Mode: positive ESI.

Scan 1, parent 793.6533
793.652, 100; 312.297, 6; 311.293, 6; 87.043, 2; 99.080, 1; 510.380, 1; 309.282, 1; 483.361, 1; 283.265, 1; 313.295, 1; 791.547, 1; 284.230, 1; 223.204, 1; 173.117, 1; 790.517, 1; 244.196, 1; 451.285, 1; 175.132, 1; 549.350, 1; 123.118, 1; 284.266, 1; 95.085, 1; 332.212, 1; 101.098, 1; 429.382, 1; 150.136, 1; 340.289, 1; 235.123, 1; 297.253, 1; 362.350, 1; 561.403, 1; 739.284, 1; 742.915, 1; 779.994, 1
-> Tentative composition C46H90NaO8+. Another ion of the same compound would help confirm this. It comes off at 498 s.

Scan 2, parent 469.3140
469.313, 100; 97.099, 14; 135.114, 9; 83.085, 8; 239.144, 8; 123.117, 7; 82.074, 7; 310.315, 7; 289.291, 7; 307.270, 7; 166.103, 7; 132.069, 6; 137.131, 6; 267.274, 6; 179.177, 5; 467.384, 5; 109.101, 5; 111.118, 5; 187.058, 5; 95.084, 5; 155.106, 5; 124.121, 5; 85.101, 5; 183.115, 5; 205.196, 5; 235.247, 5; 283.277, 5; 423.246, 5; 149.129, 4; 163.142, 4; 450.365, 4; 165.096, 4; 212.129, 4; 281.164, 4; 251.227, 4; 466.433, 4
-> Small ions: 123.117 C9H15+, 109.101 C8H13+, 85.101 C6H13+, 83.085 C6H11+. It comes off at 362 s.

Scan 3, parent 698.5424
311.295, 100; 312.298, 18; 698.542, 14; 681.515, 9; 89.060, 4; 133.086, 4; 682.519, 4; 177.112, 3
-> [M+NH4]+ of C36H72O11; probably CCCCCCCCCCCCCCCCCC(=O)OCCOCCOCCOCCOCCOCCOCCOCCOCCO or a near isomer. Class: Fatty Acyls. Estimated probability 0.70. It comes off at 378 s.
Assigned peaks: 698.542 = precursor | 681.515 = C36H73O11+ loss of NH3 | 311.295 = C20H39O2+ | 133.086 = C6H13O3+ | 89.060 = C4H9O2+
Structure candidates for C36H72O11 [M+NH4]+, most likely first: 70% CCCCCCCCCCCCCCCCCC(=O)OCCOCCOCCOCCOCCOCCOCCOCCOCCO | 30% none of these

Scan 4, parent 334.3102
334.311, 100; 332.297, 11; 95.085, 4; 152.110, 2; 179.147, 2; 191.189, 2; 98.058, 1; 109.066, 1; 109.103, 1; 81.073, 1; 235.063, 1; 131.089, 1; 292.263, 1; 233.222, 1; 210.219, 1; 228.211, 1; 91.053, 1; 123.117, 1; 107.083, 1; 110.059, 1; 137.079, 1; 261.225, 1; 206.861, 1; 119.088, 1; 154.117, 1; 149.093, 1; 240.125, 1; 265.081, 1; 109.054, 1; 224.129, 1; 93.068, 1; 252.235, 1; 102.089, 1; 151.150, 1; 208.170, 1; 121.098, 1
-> Tentative composition C22H40NO+. It comes off at 397 s.

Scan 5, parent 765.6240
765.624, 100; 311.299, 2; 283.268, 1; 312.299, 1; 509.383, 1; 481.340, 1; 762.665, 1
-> Tentative composition C44H86NaO8+. Another ion of the same compound would help confirm this. It comes off at 537 s.

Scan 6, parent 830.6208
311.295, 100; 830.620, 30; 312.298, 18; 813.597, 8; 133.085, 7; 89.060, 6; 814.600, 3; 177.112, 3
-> [M+NH4]+ of C42H84O14; a weak lead is CCCCCCCCCCCCCCCCCC(=O)OCCOCCOCCOCCOCCOCCOCCOCCOCCOCCOCCOCCO or something close to it. Class: Fatty Acyls. Estimated probability 0.50. It comes off at 369 s.
Assigned peaks: 830.620 = precursor | 813.597 = C42H85O14+ loss of NH3 | 311.295 = C20H39O2+ | 133.085 = C6H13O3+ | 89.060 = C4H9O2+
Structure candidates for C42H84O14 [M+NH4]+, most likely first: 50% CCCCCCCCCCCCCCCCCC(=O)OCCOCCOCCOCCOCCOCCOCCOCCOCCOCCOCCOCCO | 50% none of these

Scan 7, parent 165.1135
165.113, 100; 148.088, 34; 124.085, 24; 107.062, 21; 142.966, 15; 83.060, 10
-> Composition C8H13N4+; not identified further. This scan alone may not settle the call. It comes off at 609 s.

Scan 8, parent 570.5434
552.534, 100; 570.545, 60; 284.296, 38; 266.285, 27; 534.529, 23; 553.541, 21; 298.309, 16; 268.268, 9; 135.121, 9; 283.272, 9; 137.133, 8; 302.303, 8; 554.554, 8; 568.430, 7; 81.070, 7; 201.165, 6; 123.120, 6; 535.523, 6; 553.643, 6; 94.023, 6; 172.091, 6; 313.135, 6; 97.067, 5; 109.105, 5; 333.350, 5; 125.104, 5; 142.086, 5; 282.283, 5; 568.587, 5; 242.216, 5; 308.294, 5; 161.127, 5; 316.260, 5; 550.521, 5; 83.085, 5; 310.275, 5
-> Tentative composition C35H72NO4+. Estimated probability 0.57. It comes off at 507 s.
Assigned peaks: 570.545 = precursor | 552.534 = C35H70NO3+ loss of H2O | 310.275 = C19H36NO2+ | 308.294 = C20H38NO+ | 298.309 = C19H40NO+ | 284.296 = C18H38NO+ | 266.285 = C18H36N+ | 201.165 = C15H21+ | 142.086 = C7H12NO2+ | 137.133 = C10H17+ | 83.085 = C6H11+ | 81.070 = C6H9+

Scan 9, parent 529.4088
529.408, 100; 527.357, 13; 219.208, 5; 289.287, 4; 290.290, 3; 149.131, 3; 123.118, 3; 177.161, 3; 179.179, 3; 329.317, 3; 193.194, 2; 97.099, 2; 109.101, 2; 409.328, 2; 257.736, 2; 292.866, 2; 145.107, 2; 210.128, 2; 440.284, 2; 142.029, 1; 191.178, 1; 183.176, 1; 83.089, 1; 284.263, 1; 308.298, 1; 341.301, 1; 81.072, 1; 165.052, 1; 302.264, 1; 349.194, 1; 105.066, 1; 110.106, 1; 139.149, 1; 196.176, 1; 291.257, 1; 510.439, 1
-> Small ions: 109.101 C8H13+, 105.066 C3H9N2O2+. It comes off at 375 s.

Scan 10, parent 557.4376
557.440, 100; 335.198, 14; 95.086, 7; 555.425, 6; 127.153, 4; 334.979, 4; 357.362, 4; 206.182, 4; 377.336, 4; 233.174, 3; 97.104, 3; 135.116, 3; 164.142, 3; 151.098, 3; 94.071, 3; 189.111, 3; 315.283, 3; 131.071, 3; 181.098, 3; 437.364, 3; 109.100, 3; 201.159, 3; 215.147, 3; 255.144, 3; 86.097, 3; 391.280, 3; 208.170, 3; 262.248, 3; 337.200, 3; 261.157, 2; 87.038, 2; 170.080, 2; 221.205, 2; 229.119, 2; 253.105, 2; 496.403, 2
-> Small ions: 135.116 C10H15+, 131.071 C6H11O3+, 109.100 C8H13+, 95.086 C7H11+, 86.097 C5H12N+. It comes off at 419 s.

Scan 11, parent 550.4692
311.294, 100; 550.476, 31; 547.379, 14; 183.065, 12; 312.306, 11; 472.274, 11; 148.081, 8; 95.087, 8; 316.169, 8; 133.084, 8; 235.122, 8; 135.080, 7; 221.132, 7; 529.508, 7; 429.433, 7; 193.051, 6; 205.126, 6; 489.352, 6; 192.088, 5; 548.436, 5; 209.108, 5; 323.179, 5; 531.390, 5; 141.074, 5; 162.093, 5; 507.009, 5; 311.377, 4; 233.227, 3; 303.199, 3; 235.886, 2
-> Tentative composition C30H64NO7+. This scan alone may not settle the call. Much of the strong signal is not assigned to this ion. It comes off at 401 s.

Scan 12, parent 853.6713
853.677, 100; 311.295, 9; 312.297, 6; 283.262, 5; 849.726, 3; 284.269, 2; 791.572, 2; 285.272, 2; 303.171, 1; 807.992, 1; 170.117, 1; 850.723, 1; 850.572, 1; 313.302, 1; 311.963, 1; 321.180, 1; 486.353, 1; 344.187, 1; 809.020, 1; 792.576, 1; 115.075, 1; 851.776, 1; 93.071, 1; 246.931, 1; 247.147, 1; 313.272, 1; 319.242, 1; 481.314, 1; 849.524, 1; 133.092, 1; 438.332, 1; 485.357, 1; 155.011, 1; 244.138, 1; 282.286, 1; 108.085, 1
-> Tentative composition C48H94NaO10+. Another ion of the same compound would help confirm this. It comes off at 434 s.

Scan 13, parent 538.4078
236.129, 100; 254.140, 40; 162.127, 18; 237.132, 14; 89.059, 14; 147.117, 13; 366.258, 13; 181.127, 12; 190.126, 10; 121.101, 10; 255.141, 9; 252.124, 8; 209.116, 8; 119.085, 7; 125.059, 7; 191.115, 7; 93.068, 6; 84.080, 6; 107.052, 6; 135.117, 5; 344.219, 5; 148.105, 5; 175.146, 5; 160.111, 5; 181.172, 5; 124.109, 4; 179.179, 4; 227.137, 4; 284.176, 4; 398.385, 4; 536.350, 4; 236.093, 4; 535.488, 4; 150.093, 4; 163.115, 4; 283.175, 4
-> Small ions: 162.127 C11H16N+, 147.117 C11H15+, 135.117 C10H15+, 121.101 C9H13+, 119.085 C9H11+, 89.059 C4H9O2+, 84.080 C5H10N+. It comes off at 415 s.

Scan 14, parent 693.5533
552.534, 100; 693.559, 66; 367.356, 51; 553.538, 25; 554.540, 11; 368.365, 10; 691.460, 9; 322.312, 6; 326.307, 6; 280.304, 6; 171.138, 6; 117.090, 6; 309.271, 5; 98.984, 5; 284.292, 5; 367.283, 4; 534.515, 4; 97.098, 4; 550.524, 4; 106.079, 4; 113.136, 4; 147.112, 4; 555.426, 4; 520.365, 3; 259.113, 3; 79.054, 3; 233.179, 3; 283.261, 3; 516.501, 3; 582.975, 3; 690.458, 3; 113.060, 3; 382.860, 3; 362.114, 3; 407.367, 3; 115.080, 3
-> Neutral losses: C2H8NO4P to 552.534. Small ions: 171.138 C10H19O2+. It comes off at 458 s.

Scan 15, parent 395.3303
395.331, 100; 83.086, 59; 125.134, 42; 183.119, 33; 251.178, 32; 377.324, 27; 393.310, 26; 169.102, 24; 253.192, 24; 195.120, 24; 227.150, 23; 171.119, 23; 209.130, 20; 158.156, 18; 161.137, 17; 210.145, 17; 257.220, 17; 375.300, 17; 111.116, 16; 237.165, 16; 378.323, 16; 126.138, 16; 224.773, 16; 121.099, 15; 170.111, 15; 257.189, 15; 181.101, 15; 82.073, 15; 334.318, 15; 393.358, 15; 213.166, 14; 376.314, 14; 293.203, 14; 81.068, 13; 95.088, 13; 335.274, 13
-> Composition C28H43O+; not identified further. This scan alone may not settle the call. Much of the strong signal is not assigned to this ion. It comes off at 411 s.

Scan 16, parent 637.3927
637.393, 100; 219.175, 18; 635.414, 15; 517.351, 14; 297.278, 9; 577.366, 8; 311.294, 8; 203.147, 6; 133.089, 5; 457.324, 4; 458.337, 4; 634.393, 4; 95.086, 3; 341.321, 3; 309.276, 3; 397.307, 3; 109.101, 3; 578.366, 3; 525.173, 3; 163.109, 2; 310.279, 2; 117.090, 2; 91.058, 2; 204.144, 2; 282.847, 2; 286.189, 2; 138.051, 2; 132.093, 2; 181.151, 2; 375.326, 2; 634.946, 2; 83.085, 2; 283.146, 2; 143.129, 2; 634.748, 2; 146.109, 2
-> Small ions: 109.101 C8H13+, 95.086 C7H11+, 83.085 C6H11+. It comes off at 356 s.

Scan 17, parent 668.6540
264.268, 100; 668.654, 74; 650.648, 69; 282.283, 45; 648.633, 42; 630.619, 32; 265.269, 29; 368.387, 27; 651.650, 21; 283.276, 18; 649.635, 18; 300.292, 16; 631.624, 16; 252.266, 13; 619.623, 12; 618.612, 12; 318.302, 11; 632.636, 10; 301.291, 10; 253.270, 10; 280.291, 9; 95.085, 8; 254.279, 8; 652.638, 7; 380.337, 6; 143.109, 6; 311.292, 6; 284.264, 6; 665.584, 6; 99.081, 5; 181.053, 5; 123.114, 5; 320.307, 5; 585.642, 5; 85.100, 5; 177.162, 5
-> Composition C42H86NO4+; not identified further. This scan alone may not settle the call. It comes off at 516 s.

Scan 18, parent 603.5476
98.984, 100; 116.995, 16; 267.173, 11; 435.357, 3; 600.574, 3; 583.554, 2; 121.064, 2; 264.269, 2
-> Formula candidates: C36H76O4P+ 0.41. It comes off at 514 s.

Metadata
Source: Homo sapiens
MS platform: maXis
Extract: 90% ethanol
Method: RP C18 LC-MS/MS positive, maXis qTOF
Material: feces (swab extract)
Data set: AMG 500 antibiotics 09222016
